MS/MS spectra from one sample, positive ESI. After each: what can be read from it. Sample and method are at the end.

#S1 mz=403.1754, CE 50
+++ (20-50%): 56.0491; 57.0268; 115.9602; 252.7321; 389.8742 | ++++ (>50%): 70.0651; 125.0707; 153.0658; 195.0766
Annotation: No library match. Tentative formulas, best first: C23H23N4O3+ 0.10. Small ions: 153.0658 C7H9N2O2+, 125.0707 C6H9N2O+, 70.0651 C4H8N+, 56.0491 C3H6N+. Possible markers: 70.0651 (proline immonium). Retention 8.6 min.

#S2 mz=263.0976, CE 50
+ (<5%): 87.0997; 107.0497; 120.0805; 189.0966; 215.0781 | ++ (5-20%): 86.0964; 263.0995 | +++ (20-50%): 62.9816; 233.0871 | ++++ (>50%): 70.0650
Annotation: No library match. No confident formula. Precursor loses CH2O to 233.0871. Small ions: 70.0650 C4H8N+. Possible markers: 70.0650 (proline immonium). Retention 8.6 min.

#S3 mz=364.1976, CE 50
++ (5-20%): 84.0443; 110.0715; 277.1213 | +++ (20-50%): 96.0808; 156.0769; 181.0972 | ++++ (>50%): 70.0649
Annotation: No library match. Tentative formulas, best first: C17H26N5O4+ 0.88. The first would be C17H25N5O4 as [M+H]+. If C17H26N5O4+: peaks explained: 181.0972 C9H13N2O2+, 156.0769 C6H10N3O2+, 110.0715 C5H8N3+, 96.0808 C6H10N+, 84.0443 C4H6NO+, 70.0649 C4H8N+. Retention 8.6 min.

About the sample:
Organism or sample type: Escherichia coli
MS platform: Thermo Orbitrap Exploris 240
Dose: 4x MIC
Time: 2 h
Strain: clinical isolate
Material: culture supernatant
Project: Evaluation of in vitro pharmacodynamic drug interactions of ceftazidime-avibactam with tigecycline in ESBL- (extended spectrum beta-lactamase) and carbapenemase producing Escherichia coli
